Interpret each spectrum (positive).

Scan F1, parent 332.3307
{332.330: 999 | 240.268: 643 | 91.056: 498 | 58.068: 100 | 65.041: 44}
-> [M]+ of C23H42N; probably Benzyl-dimethyl-tetradecylammonium, CCCCCCCCCCCCCC[N+](C)(C)Cc1ccccc1 or a near isomer. RT = 1866 s.
Annotated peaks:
91.056 C7H7+
240.268 C16H34N+ loss of C7H8
332.330 C23H42N+ (precursor)
Possible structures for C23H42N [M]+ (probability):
0.80 Benzyl-dimethyl-tetradecylammonium, CCCCCCCCCCCCCC[N+](C)(C)Cc1ccccc1
0.20 not listed

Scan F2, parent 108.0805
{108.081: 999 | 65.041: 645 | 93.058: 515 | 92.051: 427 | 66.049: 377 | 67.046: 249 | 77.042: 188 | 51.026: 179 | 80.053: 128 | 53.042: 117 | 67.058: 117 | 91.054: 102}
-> The ion is C7H10N+. A better scan would help confirm this. RT = 1872 s

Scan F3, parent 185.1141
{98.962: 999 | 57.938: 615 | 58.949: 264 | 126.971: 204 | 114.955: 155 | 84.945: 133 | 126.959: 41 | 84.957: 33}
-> Likely inorganic or metal-containing ion. RT = 1873 s

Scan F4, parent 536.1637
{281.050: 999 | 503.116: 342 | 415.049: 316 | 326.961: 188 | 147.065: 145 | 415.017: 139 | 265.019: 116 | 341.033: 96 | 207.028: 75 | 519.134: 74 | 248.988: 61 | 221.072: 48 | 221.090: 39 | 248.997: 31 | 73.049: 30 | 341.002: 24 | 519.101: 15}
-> Likely siloxane background ion. RT = 1873 s

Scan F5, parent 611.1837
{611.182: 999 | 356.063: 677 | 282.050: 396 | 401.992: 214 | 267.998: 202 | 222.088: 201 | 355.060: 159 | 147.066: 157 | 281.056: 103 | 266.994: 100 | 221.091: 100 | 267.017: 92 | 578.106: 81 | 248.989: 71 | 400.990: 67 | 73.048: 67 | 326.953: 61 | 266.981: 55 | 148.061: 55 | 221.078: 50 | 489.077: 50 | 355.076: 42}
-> Likely siloxane background ion. A better scan would help confirm this. RT = 1874 s

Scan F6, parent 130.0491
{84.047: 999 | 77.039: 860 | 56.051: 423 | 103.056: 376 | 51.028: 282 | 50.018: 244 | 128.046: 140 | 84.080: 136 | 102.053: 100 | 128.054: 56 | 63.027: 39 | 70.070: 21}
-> The ion is C5H8NO3+. RT = 1875 s

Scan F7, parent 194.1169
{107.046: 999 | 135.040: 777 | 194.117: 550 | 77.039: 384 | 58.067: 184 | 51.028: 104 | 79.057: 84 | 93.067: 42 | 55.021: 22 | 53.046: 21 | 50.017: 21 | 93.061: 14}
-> Tentative composition C11H16NO2+. A better scan would help confirm this. Much of the strong signal is not assigned to this ion. RT = 1875 s

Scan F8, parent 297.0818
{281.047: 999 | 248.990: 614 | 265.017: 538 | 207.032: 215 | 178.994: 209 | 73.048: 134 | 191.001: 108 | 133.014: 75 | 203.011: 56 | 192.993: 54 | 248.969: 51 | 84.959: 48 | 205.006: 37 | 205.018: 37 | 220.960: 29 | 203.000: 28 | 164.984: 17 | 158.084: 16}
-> Likely siloxane background ion. RT = 1875 s

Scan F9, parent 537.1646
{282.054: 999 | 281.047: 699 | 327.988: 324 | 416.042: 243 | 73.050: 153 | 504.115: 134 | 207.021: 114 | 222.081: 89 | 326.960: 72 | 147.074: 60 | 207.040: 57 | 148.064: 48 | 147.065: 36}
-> Likely siloxane background ion. A better scan would help confirm this. RT = 1875 s

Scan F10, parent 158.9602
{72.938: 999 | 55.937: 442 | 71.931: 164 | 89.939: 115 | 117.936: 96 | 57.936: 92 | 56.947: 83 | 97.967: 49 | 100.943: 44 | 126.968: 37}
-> Likely inorganic or metal-containing ion. RT = 1876 s

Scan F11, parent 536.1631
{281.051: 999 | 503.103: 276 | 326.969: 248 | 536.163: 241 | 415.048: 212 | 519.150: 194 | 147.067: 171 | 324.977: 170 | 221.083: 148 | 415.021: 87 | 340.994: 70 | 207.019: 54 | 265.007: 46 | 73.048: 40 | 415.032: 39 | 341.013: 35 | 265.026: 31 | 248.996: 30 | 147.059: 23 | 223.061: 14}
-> Likely siloxane background ion. RT = 1877 s

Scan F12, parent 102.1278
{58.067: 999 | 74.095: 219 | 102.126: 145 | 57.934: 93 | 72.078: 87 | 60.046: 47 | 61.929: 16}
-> Tentative composition C6H16N+. A better scan would help confirm this. Much of the strong signal is not assigned to this ion. RT = 1878 s

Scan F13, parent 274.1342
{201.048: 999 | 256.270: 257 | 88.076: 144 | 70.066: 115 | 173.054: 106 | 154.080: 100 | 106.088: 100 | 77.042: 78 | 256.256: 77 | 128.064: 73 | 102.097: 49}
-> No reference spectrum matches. Formula: undetermined. Low-mass fragments fit 88.076 C4H10NO+, 70.066 C4H8N+. RT = 1880 s

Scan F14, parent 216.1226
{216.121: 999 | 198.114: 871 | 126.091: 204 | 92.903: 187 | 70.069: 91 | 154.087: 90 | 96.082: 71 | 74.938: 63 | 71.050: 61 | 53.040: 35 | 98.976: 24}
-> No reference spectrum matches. Formula: undetermined. Low-mass fragments fit 154.087 C8H12NO2+, 96.082 C6H10N+. RT = 1881 s

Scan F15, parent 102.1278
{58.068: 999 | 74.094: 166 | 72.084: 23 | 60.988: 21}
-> The ion is C6H16N+. A better scan would help confirm this. Much of the strong signal is not assigned to this ion. RT = 1882 s

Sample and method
Source given for the study: vinegar
Mass spectrometer: Agilent 5977B,  TripleTOF5600
Material: commercial vinegar
Study: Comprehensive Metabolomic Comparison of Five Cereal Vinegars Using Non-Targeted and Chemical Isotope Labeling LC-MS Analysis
